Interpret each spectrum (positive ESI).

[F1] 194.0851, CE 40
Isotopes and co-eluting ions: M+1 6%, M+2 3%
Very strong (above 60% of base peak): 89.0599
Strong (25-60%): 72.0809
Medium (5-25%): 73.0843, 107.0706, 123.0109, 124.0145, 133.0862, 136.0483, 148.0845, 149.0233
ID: Best ion formula, uncertain: C7H16NO3S+. Confidence 0.73. Eluted at 601 s.
Fragment ions: 133.0862 C6H13O3+; 123.0109 C3H7O3S+; 107.0706 C4H11O3+; 89.0599 C4H9O2+; 72.0809 C4H10N+

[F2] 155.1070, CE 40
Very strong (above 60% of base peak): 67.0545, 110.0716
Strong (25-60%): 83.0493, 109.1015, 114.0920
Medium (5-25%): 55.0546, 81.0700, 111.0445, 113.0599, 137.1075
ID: Likely formula C9H14O2 ([M+H]+, ion C9H15O2+). Confidence 0.84. The spectrum may be mixed. Eluted at 601 s.
Ranked candidates for C9H14O2 [M+H]+: 5-pentyl-3H-furan-2-one, CCCCCC1=CCC(=O)O1, p=0.06; something else, p=0.94
Fragment ions: 113.0599 C6H9O2+; 111.0445 C6H7O2+; 109.1015 C8H13+; 83.0493 C5H7O+; 81.0700 C6H9+; 67.0545 C5H7+; 55.0546 C4H7+

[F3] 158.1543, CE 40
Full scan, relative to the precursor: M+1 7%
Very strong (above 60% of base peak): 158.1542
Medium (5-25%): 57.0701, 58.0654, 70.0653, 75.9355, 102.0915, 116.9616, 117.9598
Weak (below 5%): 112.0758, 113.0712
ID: Best ion formula, uncertain: C9H20NO+. Confidence 0.59. Eluted at 602 s.
Fragment ions: 158.1542 C9H20NO+ (precursor); 102.0915 C5H12NO+; 70.0653 C4H8N+; 58.0654 C3H8N+; 57.0701 C4H9+

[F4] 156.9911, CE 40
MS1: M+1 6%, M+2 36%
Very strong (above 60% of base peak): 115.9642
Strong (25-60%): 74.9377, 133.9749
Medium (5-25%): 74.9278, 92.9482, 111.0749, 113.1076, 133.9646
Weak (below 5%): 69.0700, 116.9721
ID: Reads as inorganic or metal-containing ion. Confidence 0.80. Eluted at 602 s.

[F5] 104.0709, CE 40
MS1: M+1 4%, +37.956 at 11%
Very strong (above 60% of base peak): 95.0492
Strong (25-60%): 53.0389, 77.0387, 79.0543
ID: Best ion formula, uncertain: C4H10NO2+. Much of the strong signal is not assigned to this ion. Eluted at 602 s.

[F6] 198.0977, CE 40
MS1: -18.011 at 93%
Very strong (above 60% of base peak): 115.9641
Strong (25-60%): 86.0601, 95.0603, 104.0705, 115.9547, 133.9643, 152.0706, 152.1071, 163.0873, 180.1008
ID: Best ion formula, uncertain: C6H16NO6+. Another ion of the same compound would help confirm this. Much of the strong signal is not assigned to this ion. Eluted at 602 s.

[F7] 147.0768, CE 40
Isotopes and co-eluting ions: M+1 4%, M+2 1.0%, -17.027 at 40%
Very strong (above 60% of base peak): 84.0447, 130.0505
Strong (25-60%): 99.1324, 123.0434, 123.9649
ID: Likely formula C5H10N2O3 ([M+H]+, ion C5H11N2O3+). Confidence 0.77. Eluted at 602 s.
Ranked candidates for C5H10N2O3 [M+H]+: Glutamine, NC(=O)CCC(N)C(=O)O, p=0.36; something else, p=0.64
Fragment ions: 130.0505 C5H8NO3+; 84.0447 C4H6NO+

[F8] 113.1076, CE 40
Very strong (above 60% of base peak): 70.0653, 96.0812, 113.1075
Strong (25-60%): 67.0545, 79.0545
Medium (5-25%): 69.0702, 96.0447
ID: Likely formula C6H12N2 ([M+H]+, ion C6H13N2+). Confidence 0.86. The spectrum may be mixed. Eluted at 603 s.
Fragment ions: 113.1075 C6H13N2+ (precursor); 96.0812 C6H10N+; 70.0653 C4H8N+; 69.0702 C5H9+; 67.0545 C5H7+

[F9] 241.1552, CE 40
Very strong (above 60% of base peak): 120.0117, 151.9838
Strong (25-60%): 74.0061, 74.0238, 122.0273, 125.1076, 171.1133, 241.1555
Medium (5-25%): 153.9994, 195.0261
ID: Ion formula C12H21N2O3+; adduct and structure open. Another ion of the same compound would help confirm this. Much of the strong signal is not assigned to this ion. The spectrum may be mixed. Eluted at 603 s.

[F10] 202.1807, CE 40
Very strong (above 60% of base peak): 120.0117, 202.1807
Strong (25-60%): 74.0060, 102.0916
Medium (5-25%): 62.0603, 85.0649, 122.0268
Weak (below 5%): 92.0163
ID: Ion formula C11H24NO2+; adduct and structure open. The spectrum may be mixed. Eluted at 603 s.

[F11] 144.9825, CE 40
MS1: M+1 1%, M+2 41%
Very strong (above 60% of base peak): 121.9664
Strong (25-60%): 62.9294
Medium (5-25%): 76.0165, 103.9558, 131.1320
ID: Reads as inorganic or metal-containing ion. Confidence 0.65. Eluted at 603 s.

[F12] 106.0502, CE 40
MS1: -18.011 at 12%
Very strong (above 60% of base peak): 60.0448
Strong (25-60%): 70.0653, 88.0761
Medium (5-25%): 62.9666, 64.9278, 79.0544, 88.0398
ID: Likely SERINE, NC(CO)C(=O)O (C3H7NO3, [M+H]+). Confidence 0.83. Eluted at 604 s.
Ranked candidates for C3H7NO3 [M+H]+: SERINE, NC(CO)C(=O)O, p=0.83; something else, p=0.17
Fragment ions: 88.0398 C3H6NO2+; 60.0448 C2H6NO+

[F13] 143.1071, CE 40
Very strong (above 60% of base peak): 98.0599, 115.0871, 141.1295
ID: Likely formula C8H14O2 ([M+H]+, ion C8H15O2+). The spectrum may be mixed. Eluted at 604 s.

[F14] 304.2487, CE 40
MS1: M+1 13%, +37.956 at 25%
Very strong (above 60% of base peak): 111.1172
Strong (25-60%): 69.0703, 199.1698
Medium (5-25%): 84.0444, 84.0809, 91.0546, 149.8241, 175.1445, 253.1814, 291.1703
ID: Likely 2,2,4-Trimethyl-1,3-pentadienol diisobutyrate, CC(C)C(=O)OCC(C)(C)C(OC(=O)C(C)C)C(C)C or a close isomer (C16H30O4, [M+NH4]+). Class: Carboxylic acids and derivatives. Confidence 0.79. Eluted at 604 s.
Ranked candidates for C16H30O4 [M+NH4]+: 2,2,4-Trimethyl-1,3-pentadienol diisobutyrate, CC(C)C(=O)OCC(C)(C)C(OC(=O)C(C)C)C(C)C, p=0.43; something else, p=0.57
Fragment ions: 199.1698 C12H23O2+; 111.1172 C8H15+; 91.0546 C7H7+; 69.0703 C5H9+

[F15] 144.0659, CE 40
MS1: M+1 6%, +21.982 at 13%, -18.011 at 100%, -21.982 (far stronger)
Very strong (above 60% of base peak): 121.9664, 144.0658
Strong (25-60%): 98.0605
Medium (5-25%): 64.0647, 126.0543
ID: Best ion formula, uncertain: C6H10NO3+. Eluted at 604 s.

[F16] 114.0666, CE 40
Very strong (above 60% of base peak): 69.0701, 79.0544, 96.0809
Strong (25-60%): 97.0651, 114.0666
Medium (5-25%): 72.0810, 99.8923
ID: Ion formula C4H8N3O+; adduct and structure open. Another ion of the same compound would help confirm this. The spectrum may be mixed. Eluted at 605 s.

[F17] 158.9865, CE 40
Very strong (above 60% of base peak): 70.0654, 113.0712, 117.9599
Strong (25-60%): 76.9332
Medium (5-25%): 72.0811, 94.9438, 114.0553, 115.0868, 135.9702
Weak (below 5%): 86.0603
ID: Reads as chromium adduct ion (CrC3H6N3Na+). A better scan would help confirm this. Confidence 0.70. The spectrum may be mixed. Eluted at 605 s.

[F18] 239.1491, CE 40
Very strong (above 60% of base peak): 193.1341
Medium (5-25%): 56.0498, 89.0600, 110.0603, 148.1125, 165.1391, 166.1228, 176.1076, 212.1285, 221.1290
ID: Low-mass fragments fit 166.1228 C10H16NO+, 165.1391 C10H17N2+, 110.0603 C6H8NO+, 89.0600 C4H9O2+, 56.0498 C3H6N+. The spectrum may be mixed. Eluted at 605 s.

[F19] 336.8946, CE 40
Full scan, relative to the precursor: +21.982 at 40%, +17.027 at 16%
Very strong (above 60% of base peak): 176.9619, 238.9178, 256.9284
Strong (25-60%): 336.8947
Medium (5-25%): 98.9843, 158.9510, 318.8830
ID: Reads as inorganic or metal-containing ion. Confidence 0.80. Eluted at 606 s.

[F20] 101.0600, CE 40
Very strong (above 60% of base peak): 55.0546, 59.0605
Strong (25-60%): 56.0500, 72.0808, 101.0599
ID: Ion formula C5H9O2+; adduct and structure open. Possibly formed in the source. The spectrum may be mixed. Eluted at 606 s.

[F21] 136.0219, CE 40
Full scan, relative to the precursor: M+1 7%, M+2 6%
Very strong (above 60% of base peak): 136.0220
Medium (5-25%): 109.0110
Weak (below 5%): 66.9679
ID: Best ion formula, uncertain: C7H6NS+. A better scan would help confirm this. Confidence 0.83. Eluted at 606 s.
Fragment ions: 136.0220 C7H6NS+ (precursor); 109.0110 C6H5S+

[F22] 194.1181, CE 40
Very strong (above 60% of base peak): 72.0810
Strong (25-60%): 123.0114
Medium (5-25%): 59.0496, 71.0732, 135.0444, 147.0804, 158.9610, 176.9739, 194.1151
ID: Low-mass fragments fit 72.0810 C4H10N+, 59.0496 C3H7O+. The spectrum may be mixed. Eluted at 606 s.

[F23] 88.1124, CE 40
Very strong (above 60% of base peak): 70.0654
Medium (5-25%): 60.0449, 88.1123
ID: Best ion formula, uncertain: C5H14N+. The spectrum may be mixed. Eluted at 606 s.

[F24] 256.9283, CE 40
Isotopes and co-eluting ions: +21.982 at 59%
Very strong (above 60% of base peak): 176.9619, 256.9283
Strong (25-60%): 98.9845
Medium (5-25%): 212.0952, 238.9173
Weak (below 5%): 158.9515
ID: Reads as inorganic or metal-containing ion. Confidence 0.80. Eluted at 606 s.

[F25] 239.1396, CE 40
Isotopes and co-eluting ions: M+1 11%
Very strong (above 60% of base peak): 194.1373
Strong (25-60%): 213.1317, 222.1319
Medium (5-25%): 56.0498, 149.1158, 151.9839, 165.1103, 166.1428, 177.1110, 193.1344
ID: Best ion formula, uncertain: C12H19N2O3+. Another ion of the same compound would help confirm this. Much of the strong signal is not assigned to this ion. Eluted at 606 s.

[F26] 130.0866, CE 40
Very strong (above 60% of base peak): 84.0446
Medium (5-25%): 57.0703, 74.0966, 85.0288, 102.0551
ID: Likely formula C6H11NO2 ([M+H]+, ion C6H12NO2+). Confidence 0.88. The spectrum may be mixed. Eluted at 607 s.
Ranked candidates for C6H11NO2 [M+H]+: Pipecolic acid, O=C(O)C1CCCCN1, p=0.38; something else, p=0.62
Fragment ions: 102.0551 C4H8NO2+; 85.0288 C4H5O2+; 84.0446 C4H6NO+; 74.0966 C4H12N+; 57.0703 C4H9+

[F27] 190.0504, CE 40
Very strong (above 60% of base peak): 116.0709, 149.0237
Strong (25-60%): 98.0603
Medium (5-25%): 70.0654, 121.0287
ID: Best ion formula, uncertain: C10H8NO3+. The spectrum may be mixed. Eluted at 608 s.

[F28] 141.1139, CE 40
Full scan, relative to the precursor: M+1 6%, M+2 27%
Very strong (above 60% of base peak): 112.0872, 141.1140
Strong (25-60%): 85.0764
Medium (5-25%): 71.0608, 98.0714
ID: Likely Methenamine, C1N2CN3CN1CN(C2)C3 or a close isomer (C6H12N4, [M+H]+). Confidence 0.90. Eluted at 609 s.
Ranked candidates for C6H12N4 [M+H]+: Methenamine, C1N2CN3CN1CN(C2)C3, p=0.45; something else, p=0.55
Fragment ions: 141.1140 C6H13N4+ (precursor); 112.0872 C5H10N3+; 98.0714 C4H8N3+; 85.0764 C4H9N2+; 71.0608 C3H7N2+

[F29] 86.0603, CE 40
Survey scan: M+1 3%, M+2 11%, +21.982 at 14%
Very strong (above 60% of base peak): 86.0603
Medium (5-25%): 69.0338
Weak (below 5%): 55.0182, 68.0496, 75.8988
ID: Likely formula C4H7NO ([M+H]+, ion C4H8NO+). Confidence 0.77. Eluted at 609 s.
Fragment ions: 86.0603 C4H8NO+ (precursor); 69.0338 C4H5O+; 68.0496 C4H6N+; 55.0182 C3H3O+

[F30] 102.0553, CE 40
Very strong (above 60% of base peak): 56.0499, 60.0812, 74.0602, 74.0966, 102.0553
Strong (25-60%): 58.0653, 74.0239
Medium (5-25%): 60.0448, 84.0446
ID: Ion formula C4H8NO2+; adduct and structure open. Possibly formed in the source. Confidence 1.00. The spectrum may be mixed. Eluted at 609 s.
Fragment ions: 102.0553 C4H8NO2+ (precursor); 84.0446 C4H6NO+; 74.0602 C3H8NO+; 74.0239 C2H4NO2+; 60.0448 C2H6NO+; 58.0653 C3H8N+; 56.0499 C3H6N+

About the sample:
Acquired on: Thermo Q Exactive HF-X Orbitrap
Preparation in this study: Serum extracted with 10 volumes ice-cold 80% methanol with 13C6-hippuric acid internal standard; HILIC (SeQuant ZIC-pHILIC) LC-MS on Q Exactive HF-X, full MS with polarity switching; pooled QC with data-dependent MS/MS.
Run type: pooled QC
Method: positive ion data-dependent MS/MS
Sample: chromatography: HILIC; SeQuant ZIC- pHILIC (150 x 2.1mm,5um); material: Blood (serum)
Project: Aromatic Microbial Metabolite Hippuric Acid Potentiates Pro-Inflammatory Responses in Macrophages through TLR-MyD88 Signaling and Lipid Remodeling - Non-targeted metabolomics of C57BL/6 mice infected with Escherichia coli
